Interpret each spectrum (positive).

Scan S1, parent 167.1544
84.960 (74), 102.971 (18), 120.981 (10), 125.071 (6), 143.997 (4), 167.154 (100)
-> Reads as inorganic or metal-containing ion. This scan alone may not settle the call. Estimated probability 0.78. Elutes at 0.5 min.

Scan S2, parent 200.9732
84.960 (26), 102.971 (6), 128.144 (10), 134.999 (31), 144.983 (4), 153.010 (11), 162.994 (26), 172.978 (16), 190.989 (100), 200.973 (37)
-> Reads as calcium adduct ion (CaC8H3NO3+). Estimated probability 0.93. Elutes at 0.5 min.

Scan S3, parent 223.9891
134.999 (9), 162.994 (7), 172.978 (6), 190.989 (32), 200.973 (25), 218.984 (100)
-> Reads as metal adduct ion. Estimated probability 0.58. Elutes at 0.5 min.

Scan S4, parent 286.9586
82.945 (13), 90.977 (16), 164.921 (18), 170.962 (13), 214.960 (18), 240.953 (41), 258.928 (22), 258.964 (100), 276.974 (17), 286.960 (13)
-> Reads as inorganic or metal-containing ion. Estimated probability 0.80. Elutes at 0.6 min.

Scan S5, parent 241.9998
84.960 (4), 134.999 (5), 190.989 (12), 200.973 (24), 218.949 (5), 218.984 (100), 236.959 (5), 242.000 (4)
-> Reads as inorganic or metal-containing ion. Estimated probability 0.80. Elutes at 0.6 min.

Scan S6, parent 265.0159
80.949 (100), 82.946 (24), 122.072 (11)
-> Reads as inorganic or metal-containing ion. Estimated probability 0.80. Elutes at 0.6 min.

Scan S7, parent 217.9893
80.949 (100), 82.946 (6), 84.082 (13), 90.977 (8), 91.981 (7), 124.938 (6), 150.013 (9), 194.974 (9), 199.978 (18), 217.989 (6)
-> Reads as inorganic or metal-containing ion. Estimated probability 0.80. Elutes at 0.6 min.

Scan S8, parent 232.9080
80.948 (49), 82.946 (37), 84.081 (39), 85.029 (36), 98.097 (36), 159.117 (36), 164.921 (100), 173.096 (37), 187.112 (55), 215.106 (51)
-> Unassigned. Elutes at 0.6 min.

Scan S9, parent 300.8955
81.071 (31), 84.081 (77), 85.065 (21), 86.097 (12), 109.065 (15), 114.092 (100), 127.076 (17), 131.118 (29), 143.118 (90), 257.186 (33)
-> Reads as inorganic or metal-containing ion. This scan alone may not settle the call. Estimated probability 0.78. Elutes at 0.6 min.

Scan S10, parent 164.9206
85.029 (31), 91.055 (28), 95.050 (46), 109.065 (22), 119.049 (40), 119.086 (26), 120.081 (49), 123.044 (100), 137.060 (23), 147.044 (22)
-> No confident match or formula. Elutes at 0.6 min.

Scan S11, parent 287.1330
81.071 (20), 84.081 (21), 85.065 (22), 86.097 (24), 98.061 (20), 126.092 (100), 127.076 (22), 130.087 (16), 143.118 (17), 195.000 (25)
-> Small ions: 130.087 C6H12NO2+, 127.076 C7H11O2+, 98.061 C5H8NO+, 86.097 C5H12N+, 85.065 C5H9O+, 84.081 C5H10N+, 81.071 C6H9+. Often a marker: 86.097 (leucine or isoleucine immonium), 84.081 (lysine or pipecolate immonium); isomers are possible. Elutes at 0.6 min.

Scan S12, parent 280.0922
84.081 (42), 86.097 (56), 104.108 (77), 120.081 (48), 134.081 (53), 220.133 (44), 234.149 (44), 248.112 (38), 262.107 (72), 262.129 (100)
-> Ion formula C8H20NNaO6P+; adduct and structure open. This scan alone may not settle the call. Elutes at 0.6 min.

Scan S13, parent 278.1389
104.107 (4, C5H14NO+), 163.087 (3), 218.118 (2, C13H16NO2+ loss of C2H4O2), 232.097 (3, C13H14NO3+ loss of C2H6O), 232.134 (4, C14H18NO2+ loss of CH2O2), 234.148 (2), 260.092 (4), 260.129 (6, C15H18NO3+ loss of H2O), 260.166 (4), 278.140 (100, precursor)
-> C15H20NO4+; most likely C15H19NO4 as [M+H]+. No structure assigned. Estimated probability 0.83. Elutes at 0.7 min.

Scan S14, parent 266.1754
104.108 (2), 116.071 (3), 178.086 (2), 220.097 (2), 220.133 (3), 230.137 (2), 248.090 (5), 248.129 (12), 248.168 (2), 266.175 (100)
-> Ion formula C15H24NO3+; adduct and structure open. This scan alone may not settle the call. Elutes at 0.7 min.

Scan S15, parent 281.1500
136.062 (2), 147.092 (2, C9H11N2+), 163.087 (3, C9H11N2O+), 245.129 (19, C14H17N2O2+ loss of 2 H2O), 249.094 (2), 263.104 (8), 263.140 (21, C14H19N2O3+ loss of H2O), 264.087 (2), 264.122 (2), 281.151 (100, precursor)
-> Ion formula C14H21N2O4+; adduct and structure open. This scan alone may not settle the call. Estimated probability 0.93. Elutes at 0.7 min.

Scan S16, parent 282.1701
178.086 (3, C10H12NO2+), 194.118 (2, C11H16NO2+ loss of C4H8O2), 218.117 (2, C13H16NO2+ loss of C2H8O2), 222.149 (3, C13H20NO2+ loss of C2H4O2), 224.092 (2, C11H14NO4+ loss of C4H10), 236.128 (6, C13H18NO3+ loss of C2H6O), 264.087 (3), 264.124 (5), 264.160 (3, C15H22NO3+ loss of H2O), 282.170 (100, precursor)
-> C15H24NO4+; most likely C15H23NO4 as [M+H]+. No structure assigned. Estimated probability 0.71. Elutes at 0.7 min.

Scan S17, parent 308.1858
124.076 (1, C7H10NO+), 135.044 (2, C8H7O2+), 262.106 (1), 262.180 (1, C16H24NO2+ loss of CH2O2), 264.197 (1, C16H26NO2+ loss of CO2), 272.111 (1), 290.104 (2), 290.175 (1, C17H24NO3+ loss of H2O), 291.134 (3), 308.186 (100, precursor)
-> Best ion formula, uncertain: C17H26NO4+. Estimated probability 0.84. Elutes at 0.7 min.

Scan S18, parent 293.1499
75.045 (3, C3H7O2+), 83.050 (5, C5H7O+), 85.029 (15, C4H5O2+), 110.061 (3, C6H8NO+), 111.045 (5, C6H7O2+), 129.055 (5, C6H9O3+), 261.123 (3), 275.104 (4), 275.143 (10), 293.152 (100, precursor)
-> Best ion formula, uncertain: C15H21N2O4+. Estimated probability 0.60. Elutes at 0.7 min.

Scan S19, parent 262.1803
84.045 (2, C4H6NO+), 100.076 (2, C5H10NO+), 110.060 (2, C6H8NO+), 111.044 (2, C6H7O2+), 125.060 (2, C7H9O2+), 127.033 (2), 128.071 (2, C6H10NO2+), 244.137 (4), 244.170 (2, C16H22NO+ loss of H2O), 262.180 (100, precursor)
-> C16H24NO2+; most likely C16H23NO2 as [M+H]+. No structure assigned. Estimated probability 0.85. Elutes at 0.7 min.
Structure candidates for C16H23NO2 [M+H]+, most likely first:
  Bufuralol, CCc1cccc2cc(C(O)CNC(C)(C)C)oc12, p=27%
  CC1CC2=CC(=O)C3CCCN4CCCC23C4(O)C1, p=9%
  CC1C=C2N3CCCC4C(=O)CC(C1)C24C(O)CC3, p=8%
  Inundatine, CC1CC2CC(=O)C34CC(O)CN5CC3CC2C54C1, p=4%
  other, p=52%

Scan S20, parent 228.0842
112.051 (4), 125.071 (3), 150.092 (3), 168.065 (3, C8H10NO3+ loss of H5NaO2), 182.082 (3), 182.118 (3), 210.075 (18, C8H13NNaO4+ loss of H2O), 210.109 (4), 210.149 (3), 228.084 (100, precursor)
-> Best ion formula, uncertain: C8H15NNaO5+. Estimated probability 0.81. Elutes at 0.7 min.

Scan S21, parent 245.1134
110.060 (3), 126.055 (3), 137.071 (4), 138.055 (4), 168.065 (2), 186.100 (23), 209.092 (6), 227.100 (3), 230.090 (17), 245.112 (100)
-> Mass differences fit 2 H2O to 209.092. Small ions: 138.055 C7H8NO2+, 126.055 C6H8NO2+, 110.060 C6H8NO+. Elutes at 0.7 min.

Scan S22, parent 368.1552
84.045 (13, C4H6NO+), 98.061 (13, C5H8NO+), 111.044 (17, C6H7O2+), 126.055 (57, C6H8NO2+), 138.055 (100, C7H8NO2+), 144.066 (42, C6H10NO3+), 168.066 (32, C8H10NO3+), 170.081 (12, C8H12NO3+), 186.076 (48, C8H12NO4+), 204.087 (51, C8H14NO5+)
-> Tentatively CC(=O)NC1C(OC2OC(C)C(O)C(O)C2O)OC(CO)C(O)C1O or a related isomer (C14H25NO10, [M+H]+). Estimated probability 0.50. Elutes at 0.8 min.

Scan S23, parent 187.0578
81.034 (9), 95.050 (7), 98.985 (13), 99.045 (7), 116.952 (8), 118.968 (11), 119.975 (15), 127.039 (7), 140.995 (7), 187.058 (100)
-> Unassigned. Elutes at 0.8 min.

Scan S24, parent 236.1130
84.045 (36, C4H6NO+), 98.060 (28, C5H8NO+), 126.055 (91, C6H8NO2+), 138.055 (100, C7H8NO2+ loss of C2H10O4), 140.071 (35, C7H10NO2+ loss of C2H8O4), 158.081 (41, C7H12NO3+ loss of C2H6O3), 168.065 (32, C8H10NO3+ loss of CH8O3), 182.081 (38, C9H12NO3+ loss of 3 H2O), 200.092 (46, C9H14NO4+ loss of 2 H2O), 218.103 (29, C9H16NO5+ loss of H2O)
-> [M+H]+ of C9H17NO6; probably Methyl 2-acetamido-2-deoxy-glucopyranoside, COC1OC(CO)C(O)C(O)C1NC(C)=O or a near isomer. Likely class: Organooxygen compounds. Estimated probability 0.75. Elutes at 0.8 min.

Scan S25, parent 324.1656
85.029 (23, C4H5O2+), 88.076 (20, C4H10NO+), 98.061 (23, C5H8NO+), 112.051 (98), 118.087 (20, C5H12NO2+), 130.086 (21, C6H12NO2+), 146.081 (53, C6H12NO3+), 160.097 (70, C7H14NO3+), 306.155 (49, C13H24NO7+ loss of H2O), 324.166 (100, precursor)
-> C13H26NO8+; most likely C13H25NO8 as [M+H]+. No structure assigned. Estimated probability 0.85. Elutes at 0.8 min.

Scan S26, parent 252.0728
113.024 (11, C5H5O3+), 127.039 (9, C6H7O3+), 136.062 (39, C5H6N5+), 148.062 (5, C6H6N5+), 162.078 (66, C7H8N5+ loss of C2H2O4), 188.057 (20, C8H6N5O+ loss of CH2O2 + H2O), 192.052 (31, C7H6N5O2+ loss of C2H4O2), 206.067 (18, C8H8N5O2+ loss of CH2O2), 234.061 (20), 252.072 (100, precursor)
-> Tentatively 2-(9H-purin-6-ylamino)butanedioic acid, O=C(O)CC(Nc1ncnc2[nH]cnc12)C(=O)O (C9H9N5O4, [M+H]+). Likely class: Carboxylic acids and derivatives. Estimated probability 0.68. Elutes at 0.9 min.
Structure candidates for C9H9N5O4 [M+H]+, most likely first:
  2-(9H-purin-6-ylamino)butanedioic acid, O=C(O)CC(Nc1ncnc2[nH]cnc12)C(=O)O, p=68%
  other, p=32%

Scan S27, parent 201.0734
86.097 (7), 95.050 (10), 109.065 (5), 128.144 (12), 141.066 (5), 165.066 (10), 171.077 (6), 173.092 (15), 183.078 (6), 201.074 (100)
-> Small ions: 171.077 C7H11N2O3+, 141.066 C6H9N2O2+. Elutes at 0.9 min.

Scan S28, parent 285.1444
197.092 (13, C9H13N2O3+ loss of C4H8O2), 224.115 (6, C11H16N2O3+•), 225.123 (7, C11H17N2O3+ loss of C2H4O2), 226.130 (3), 239.103 (11, C11H15N2O4+ loss of C2H6O), 239.139 (7, C12H19N2O3+ loss of CH2O2), 252.110 (10, C12H16N2O4+•), 267.135 (2, C13H19N2O4+ loss of H2O), 270.121 (15, C12H18N2O5+•), 285.145 (100, precursor)
-> [M+H]+ of C13H20N2O5, probably Palythene, CC=CNC1=C(OC)C(=NCC(=O)O)CC(O)(CO)C1. Likely class: Carboxylic acids and derivatives. Estimated probability 0.74. Elutes at 0.9 min.
Structure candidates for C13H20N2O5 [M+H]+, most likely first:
  Palythene, CC=CNC1=C(OC)C(=NCC(=O)O)CC(O)(CO)C1, p=74%
  other, p=26%

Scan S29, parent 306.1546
87.045 (51, C4H7O2+), 88.076 (46, C4H10NO+), 98.060 (45, C5H8NO+), 109.065 (43, C7H9O+), 110.061 (43, C6H8NO+), 111.044 (51, C6H7O2+), 126.055 (48, C6H8NO2+), 128.071 (45, C6H10NO2+), 130.087 (100, C6H12NO2+), 274.128 (69)
-> Best ion formula, uncertain: C13H24NO7+. Estimated probability 0.88. Elutes at 0.9 min.
Structure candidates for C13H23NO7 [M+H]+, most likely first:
  CC(=O)NC1C(OCCCCC=O)OC(CO)C(O)C1O, p=18%
  COCC1OC(OC)C(NC(C)=O)C(OC(C)=O)C1OC, p=8%
  CC(=O)NC1C(OCCCC2CO2)OC(CO)C(O)C1O, p=7%
  CCCCC(=O)OC1C(O)C(CO)OC(O)C1NC(C)=O, p=5%
  other, p=62%

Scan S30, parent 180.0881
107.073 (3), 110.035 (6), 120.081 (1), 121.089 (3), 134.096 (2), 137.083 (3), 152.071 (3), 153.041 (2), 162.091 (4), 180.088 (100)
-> C7H10N5O+; most likely C7H9N5O as [M+H]+. No structure assigned. Elutes at 1.0 min.

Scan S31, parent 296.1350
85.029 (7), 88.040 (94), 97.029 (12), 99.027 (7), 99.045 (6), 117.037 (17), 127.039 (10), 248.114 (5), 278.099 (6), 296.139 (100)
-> Tentative formulas, best first: C12H26NO3S2+ (75% of fragment height). Top candidate: [M+H]+ of C12H25NO3S2. Under C12H26NO3S2+: assigned ions: 248.114 C11H22NOS2+, 127.039 C6H7O3+, 117.037 C5H9OS+, 99.045 C5H7O2+, 99.027 C5H7S+, 97.029 C5H5O2+, 88.040 C3H6NO2+, 85.029 C4H5O2+. Elutes at 1.0 min.

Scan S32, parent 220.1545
83.050 (46, C5H7O+), 84.045 (46, C4H6NO+), 85.029 (53, C4H5O2+), 111.044 (73, C6H7O2+), 113.060 (61, C6H9O2+), 126.055 (58), 128.071 (100), 170.081 (59), 188.092 (45), 220.154 (60, precursor)
-> C10H22NO4+; most likely C10H21NO4 as [M+H]+. No structure assigned. Estimated probability 0.79. Elutes at 1.0 min.

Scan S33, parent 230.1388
83.050 (6, C5H7O+), 84.082 (8, C5H10N+), 86.061 (7, C4H8NO+), 87.045 (13, C4H7O2+), 98.061 (58, C5H8NO+), 110.061 (7, C6H8NO+), 116.071 (100, C5H10NO2+), 128.071 (7, C6H10NO2+), 170.118 (44, C9H16NO2+ loss of C2H4O2), 230.139 (79, precursor)
-> [M+H]+ of C11H19NO4; probably O=C(O)CCCC(NC1CCCC1)C(=O)O or a near isomer. Estimated probability 0.76. Elutes at 1.0 min.
Structure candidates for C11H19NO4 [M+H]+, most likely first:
  O=C(O)CCCC(NC1CCCC1)C(=O)O, p=49%
  other, p=51%

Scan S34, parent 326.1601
85.029 (14, C4H5O2+), 87.045 (8, C4H7O2+), 88.040 (12, C3H6NO2+), 97.029 (7, C5H5O2+), 111.044 (6, C6H7O2+), 129.055 (7, C6H9O3+), 280.155 (10, C15H22NO4+ loss of CH2O2), 308.118 (11), 309.108 (16), 326.161 (100, precursor)
-> Ion formula C16H24NO6+; adduct and structure open. Estimated probability 0.91. Elutes at 1.0 min.

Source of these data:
Source given for the study: environmental samples
Instrument: Q Exactive
Preparation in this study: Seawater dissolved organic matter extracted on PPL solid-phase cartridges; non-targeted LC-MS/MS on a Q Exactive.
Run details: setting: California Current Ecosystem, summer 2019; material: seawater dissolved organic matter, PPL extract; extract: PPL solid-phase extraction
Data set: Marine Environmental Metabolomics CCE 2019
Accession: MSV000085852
